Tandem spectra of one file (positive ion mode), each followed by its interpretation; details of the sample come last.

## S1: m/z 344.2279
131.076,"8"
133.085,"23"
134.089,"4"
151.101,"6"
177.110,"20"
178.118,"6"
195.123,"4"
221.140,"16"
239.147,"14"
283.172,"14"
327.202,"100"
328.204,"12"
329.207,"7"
[M+NH4]+ of C14H30O8; best candidate, uncertain: heptaethylene glycol, OCCOCCOCCOCCOCCOCCOCCO. This spectrum alone may not be enough to confirm it. (p = 0.57). RT 2.6 min.
Peaks:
- 327.202 C14H31O8+
- 239.147 C10H23O6+
- 195.123 C8H19O5+
- 133.085 C6H13O3+
Chance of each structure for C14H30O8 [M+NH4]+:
- heptaethylene glycol, OCCOCCOCCOCCOCCOCCOCCO 0.57
- not listed 0.43

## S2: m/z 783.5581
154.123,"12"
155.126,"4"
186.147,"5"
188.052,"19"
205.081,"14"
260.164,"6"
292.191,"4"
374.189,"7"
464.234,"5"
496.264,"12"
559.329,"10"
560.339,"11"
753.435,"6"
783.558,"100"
Ion formula probably C42H80NaO11+. Another ion of the same compound would help confirm this. RT 3.4 min.

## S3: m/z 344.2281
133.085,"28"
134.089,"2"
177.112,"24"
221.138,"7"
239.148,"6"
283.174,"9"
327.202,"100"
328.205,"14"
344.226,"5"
Likely heptaethylene glycol, OCCOCCOCCOCCOCCOCCOCCO (C14H30O8, [M+NH4]+). (p = 0.72). RT 2.0 min.
Peaks:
- 344.226 C14H34NO8+ precursor
- 327.202 C14H31O8+
- 283.174 C12H27O7+ from *OCCOCCOCCOCCOCCOCCO
- 239.148 C10H23O6+ from *OCCOCCOCCOCCOCCO
- 177.112 C8H17O4+ from *CCOCCOCCOCCO
- 133.085 C6H13O3+ from *CCOCCOCCO
Chance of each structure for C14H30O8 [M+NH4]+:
- heptaethylene glycol, OCCOCCOCCOCCOCCOCCOCCO 0.72
- not listed 0.28

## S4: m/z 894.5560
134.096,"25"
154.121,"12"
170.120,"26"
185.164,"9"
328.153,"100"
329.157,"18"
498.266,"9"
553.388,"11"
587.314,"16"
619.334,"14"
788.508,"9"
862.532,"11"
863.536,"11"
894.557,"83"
Neutral losses: CH4O to 862.532. By mass alone: 134.096 C9H12N+. No confident formula. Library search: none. RT 3.4 min.

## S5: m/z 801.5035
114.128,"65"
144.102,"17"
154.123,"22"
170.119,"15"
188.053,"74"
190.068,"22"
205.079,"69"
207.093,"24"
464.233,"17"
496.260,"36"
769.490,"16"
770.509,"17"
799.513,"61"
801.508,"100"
By mass alone: 170.119 C9H16NO2+, 154.123 C9H16NO+, 114.128 C7H16N+. No confident formula. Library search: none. RT 3.1 min.

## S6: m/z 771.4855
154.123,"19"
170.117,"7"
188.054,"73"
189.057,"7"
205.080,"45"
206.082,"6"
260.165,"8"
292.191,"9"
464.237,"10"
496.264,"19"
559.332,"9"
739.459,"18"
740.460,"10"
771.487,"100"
C41H67N6O6S+; most likely C41H66N6O6S as [M+H]+. No structure assigned. (p = 0.98). RT 3.0 min.
Peaks:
- 771.487 C41H67N6O6S+ precursor
- 740.460 C40H64N6O5S+•
- 739.459 C40H63N6O5S+
- 559.332 C30H47N4O4S+
- 496.264 C28H38N3O3S+
- 464.237 C27H34N3O2S+
- 292.191 C17H26NO3+
- 260.165 C16H22NO2+
- 188.054 C11H10NS+
- 170.117 C9H16NO2+
- 154.123 C9H16NO+
Chance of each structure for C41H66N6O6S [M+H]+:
- CCC(C)C(C(CC(=O)N1CCCC1C(OC)C(C)C(=O)NC(Cc1ccccc1)c1nccs1)OC)N(C)C(=O)C(NC(=O)C(NC)C(C)C)C(C)C 0.30
- CCC(C)C(C(CC(=O)N1CCCC1C(OC)C(C)C(=O)NC(Cc1ccccc1)c1nccs1)OC)N(C)C(=O)C(NC(=O)C(C)(C)CNC)C(C)C 0.04
- not listed 0.66

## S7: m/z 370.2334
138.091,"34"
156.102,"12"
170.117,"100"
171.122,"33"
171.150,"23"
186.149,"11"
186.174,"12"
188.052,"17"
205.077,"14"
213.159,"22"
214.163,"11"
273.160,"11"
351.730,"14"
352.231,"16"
No confident formula. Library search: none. RT 3.1 min.

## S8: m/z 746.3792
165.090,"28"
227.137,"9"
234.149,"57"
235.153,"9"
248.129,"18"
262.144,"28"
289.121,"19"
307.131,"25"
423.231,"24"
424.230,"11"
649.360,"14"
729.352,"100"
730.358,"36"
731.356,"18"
Neutral losses: NH3 to 729.352. Ranked ion formulas (unconfirmed): C45H52N3O7+ (93% of fragment height). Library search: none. RT 3.7 min.

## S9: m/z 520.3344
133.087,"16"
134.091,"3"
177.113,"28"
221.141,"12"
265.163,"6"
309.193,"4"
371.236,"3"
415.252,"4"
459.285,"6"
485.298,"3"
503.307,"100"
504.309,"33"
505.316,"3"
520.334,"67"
Likely undecaethylene glycol, OCCOCCOCCOCCOCCOCCOCCOCCOCCOCCOCCO (C22H46O12, [M+NH4]+). (p = 0.83). RT 2.7 min.
Peaks:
- 520.334 C22H50NO12+ precursor
- 503.307 C22H47O12+
- 415.252 C18H39O10+ from *OCCOCCOCCOCCOCCOCCOCCOCCOCCO
- 265.163 C12H25O6+ from *CCOCCOCCOCCOCCOCCO
- 221.141 C13H19NO2+•
- 177.113 C8H17O4+ from *CCOCCOCCOCCO
- 133.087 C6H13O3+ from *CCOCCOCCO
Chance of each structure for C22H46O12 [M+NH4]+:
- undecaethylene glycol, OCCOCCOCCOCCOCCOCCOCCOCCOCCOCCOCCO 0.83
- not listed 0.17

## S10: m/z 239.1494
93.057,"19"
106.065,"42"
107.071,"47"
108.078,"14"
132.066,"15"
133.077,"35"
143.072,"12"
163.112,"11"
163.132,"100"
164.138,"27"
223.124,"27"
By mass alone: 163.132 C8H19O3+, 106.065 C7H8N+. No confident formula. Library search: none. RT 2.8 min.

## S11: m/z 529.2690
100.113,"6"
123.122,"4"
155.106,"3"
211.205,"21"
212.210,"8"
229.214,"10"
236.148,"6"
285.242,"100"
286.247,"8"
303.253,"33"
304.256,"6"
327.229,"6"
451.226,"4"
Probably SQMG 14:0, C23H44O11S, as [M+H]+. This scan alone may not settle the call. (p = 0.71). RT 3.7 min.
Peaks:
- 303.253 C17H35O4+
- 285.242 C17H33O3+
- 211.205 C14H27O+

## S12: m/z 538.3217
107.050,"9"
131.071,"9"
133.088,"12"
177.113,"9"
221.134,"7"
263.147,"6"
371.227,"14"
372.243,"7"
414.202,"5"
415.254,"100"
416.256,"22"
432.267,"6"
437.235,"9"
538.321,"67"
By mass alone: 131.071 C6H11O3+, 107.050 C7H7O+. No confident formula. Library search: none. RT 2.9 min.

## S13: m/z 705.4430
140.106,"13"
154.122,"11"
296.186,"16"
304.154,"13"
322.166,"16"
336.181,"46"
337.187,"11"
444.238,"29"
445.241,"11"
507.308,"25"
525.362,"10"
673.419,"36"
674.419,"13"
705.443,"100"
Neutral losses: CH4O to 673.419. No confident formula. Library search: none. RT 3.0 min.

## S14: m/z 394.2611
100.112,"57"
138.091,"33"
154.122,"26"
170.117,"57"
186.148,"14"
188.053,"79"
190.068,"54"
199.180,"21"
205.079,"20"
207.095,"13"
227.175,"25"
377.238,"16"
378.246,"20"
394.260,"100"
By mass alone: 100.112 C6H14N+. Ranked ion formulas (unconfirmed): C19H40NO5S+ (65% of fragment height). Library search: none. RT 3.1 min.

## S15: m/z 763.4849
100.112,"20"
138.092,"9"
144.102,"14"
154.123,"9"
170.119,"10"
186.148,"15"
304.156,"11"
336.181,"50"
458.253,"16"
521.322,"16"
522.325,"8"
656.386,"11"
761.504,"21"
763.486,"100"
By mass alone: 154.123 C9H16NO+, 138.092 C8H12NO+, 100.112 C6H14N+. No confident formula. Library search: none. RT 3.2 min.

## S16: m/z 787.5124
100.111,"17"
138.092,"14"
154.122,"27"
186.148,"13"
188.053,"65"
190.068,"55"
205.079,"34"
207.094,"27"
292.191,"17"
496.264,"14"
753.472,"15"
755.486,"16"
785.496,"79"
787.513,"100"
Neutral losses: CH4O to 755.486. By mass alone: 138.092 C8H12NO+, 100.111 C6H14N+. No confident formula. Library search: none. RT 3.1 min.

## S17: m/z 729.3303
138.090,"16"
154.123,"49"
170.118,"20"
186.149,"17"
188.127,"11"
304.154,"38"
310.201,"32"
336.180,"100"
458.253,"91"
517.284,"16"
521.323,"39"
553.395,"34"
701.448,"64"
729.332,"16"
By mass alone: 170.118 C9H16NO2+. No confident formula. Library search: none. RT 3.2 min.

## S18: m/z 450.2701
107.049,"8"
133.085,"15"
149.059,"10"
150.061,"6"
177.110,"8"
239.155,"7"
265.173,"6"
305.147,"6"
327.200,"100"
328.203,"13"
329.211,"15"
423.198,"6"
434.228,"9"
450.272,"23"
By mass alone: 107.049 C7H7O+. No confident formula. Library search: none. RT 2.9 min.

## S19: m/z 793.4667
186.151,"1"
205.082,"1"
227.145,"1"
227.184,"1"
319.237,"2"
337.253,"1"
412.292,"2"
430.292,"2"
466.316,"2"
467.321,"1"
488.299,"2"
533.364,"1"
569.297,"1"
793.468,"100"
Ion formula probably C41H66N6NaO6S+. This scan alone may not settle the call. (p = 0.82). RT 3.0 min.
Chance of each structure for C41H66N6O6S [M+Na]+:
- CCC(C)C(C(CC(=O)N1CCCC1C(OC)C(C)C(=O)NC(Cc1ccccc1)c1nccs1)OC)N(C)C(=O)C(NC(=O)C(NC)C(C)C)C(C)C 0.37
- CCC(C)C(C(CC(=O)N1CCCC1C(OC)C(C)C(=O)NC(Cc1ccccc1)c1nccs1)OC)N(C)C(=O)C(NC(=O)C(C)(C)CNC)C(C)C 0.11
- not listed 0.52

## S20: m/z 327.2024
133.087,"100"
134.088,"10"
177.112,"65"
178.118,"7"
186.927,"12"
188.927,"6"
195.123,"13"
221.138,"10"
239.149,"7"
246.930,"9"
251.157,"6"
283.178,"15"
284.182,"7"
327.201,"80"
By mass alone: 133.087 C6H13O3+. Often a marker: 133.087 (polyethylene glycol unit); isomers are possible. Ranked ion formulas (unconfirmed): C14H31O8+ (49% of fragment height); C15H27N4O4+ (60% of fragment height). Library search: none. RT 2.1 min.

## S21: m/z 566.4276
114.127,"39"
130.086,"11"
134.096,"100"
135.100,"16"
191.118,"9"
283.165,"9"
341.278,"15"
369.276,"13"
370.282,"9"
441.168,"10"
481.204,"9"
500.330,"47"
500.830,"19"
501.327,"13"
By mass alone: 134.096 C9H12N+, 114.127 C7H16N+. No confident formula. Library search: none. RT 3.5 min.

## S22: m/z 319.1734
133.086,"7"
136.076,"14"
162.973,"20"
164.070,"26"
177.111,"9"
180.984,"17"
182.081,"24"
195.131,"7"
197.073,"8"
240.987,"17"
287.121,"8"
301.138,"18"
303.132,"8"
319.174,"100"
By mass alone: 136.076 C8H10NO+. Often a marker: 136.076 (tyrosine immonium); isomers are possible. No confident formula. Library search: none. RT 2.7 min.

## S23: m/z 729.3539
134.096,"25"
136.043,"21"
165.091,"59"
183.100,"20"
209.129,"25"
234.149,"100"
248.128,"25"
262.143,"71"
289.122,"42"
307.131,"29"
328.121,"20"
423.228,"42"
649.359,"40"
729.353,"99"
By mass alone: 134.096 C9H12N+. No confident formula. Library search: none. RT 3.7 min.

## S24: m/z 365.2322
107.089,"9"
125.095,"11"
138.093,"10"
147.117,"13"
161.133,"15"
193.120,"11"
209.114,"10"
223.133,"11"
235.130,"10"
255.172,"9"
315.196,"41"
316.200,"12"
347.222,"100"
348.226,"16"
C21H33O5+; most likely C21H32O5 as [M+H]+. No structure assigned. (p = 0.82). RT 3.3 min.
Peaks:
- 347.222 C21H31O4+
- 315.196 C20H27O3+
- 223.133 C13H19O3+
- 161.133 C12H17+
- 147.117 C11H15+
- 125.095 C8H13O+

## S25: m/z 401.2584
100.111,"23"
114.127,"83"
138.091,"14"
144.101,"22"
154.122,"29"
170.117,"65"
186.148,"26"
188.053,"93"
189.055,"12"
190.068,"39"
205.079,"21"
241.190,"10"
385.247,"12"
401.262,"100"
By mass alone: 114.127 C7H16N+, 100.111 C6H14N+. Ranked ion formulas (unconfirmed): C19H37N4O3S+ (90% of fragment height). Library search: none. RT 3.1 min.

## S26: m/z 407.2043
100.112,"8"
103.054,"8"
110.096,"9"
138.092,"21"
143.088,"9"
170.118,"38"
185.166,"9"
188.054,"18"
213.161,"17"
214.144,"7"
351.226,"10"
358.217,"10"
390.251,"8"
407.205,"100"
By mass alone: 138.092 C8H12NO+, 110.096 C7H12N+, 103.054 C8H7+, 100.112 C6H14N+. No confident formula. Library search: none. RT 3.1 min.

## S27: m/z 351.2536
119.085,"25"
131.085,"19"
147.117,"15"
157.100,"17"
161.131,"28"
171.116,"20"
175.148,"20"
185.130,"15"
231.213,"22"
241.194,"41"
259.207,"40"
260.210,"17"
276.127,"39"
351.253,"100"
Tentatively the lipid MG 18:4 (C21H34O4, [M+H]+). (p = 0.68). RT 4.1 min.
Peaks:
- 351.253 C21H35O4+ precursor
- 259.207 C18H27O+
- 241.194 C18H25+
- 175.148 C13H19+
- 171.116 C13H15+
- 147.117 C11H15+
- 131.085 C10H11+
- 119.085 C9H11+

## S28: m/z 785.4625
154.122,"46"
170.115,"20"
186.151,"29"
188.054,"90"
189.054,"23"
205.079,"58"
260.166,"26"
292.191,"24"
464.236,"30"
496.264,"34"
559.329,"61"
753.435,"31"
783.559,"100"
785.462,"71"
C41H65N6O7S+; most likely C41H64N6O7S as [M+H]+. No structure assigned. (p = 0.95). RT 3.4 min.
Peaks:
- 785.462 C41H65N6O7S+ precursor
- 753.435 C40H61N6O6S+
- 496.264 C28H38N3O3S+
- 292.191 C17H26NO3+
- 205.079 C11H13N2S+
- 188.054 C11H10NS+

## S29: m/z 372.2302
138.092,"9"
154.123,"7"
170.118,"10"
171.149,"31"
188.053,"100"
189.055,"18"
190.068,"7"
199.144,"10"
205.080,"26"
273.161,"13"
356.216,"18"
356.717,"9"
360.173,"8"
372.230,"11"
By mass alone: 170.118 C9H16NO2+, 138.092 C8H12NO+. No confident formula. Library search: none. RT 3.0 min.

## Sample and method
Source: Cyanobacteria
Acquired on: maXis
Project: Cyanobacteria Plate 32 33 34
MassIVE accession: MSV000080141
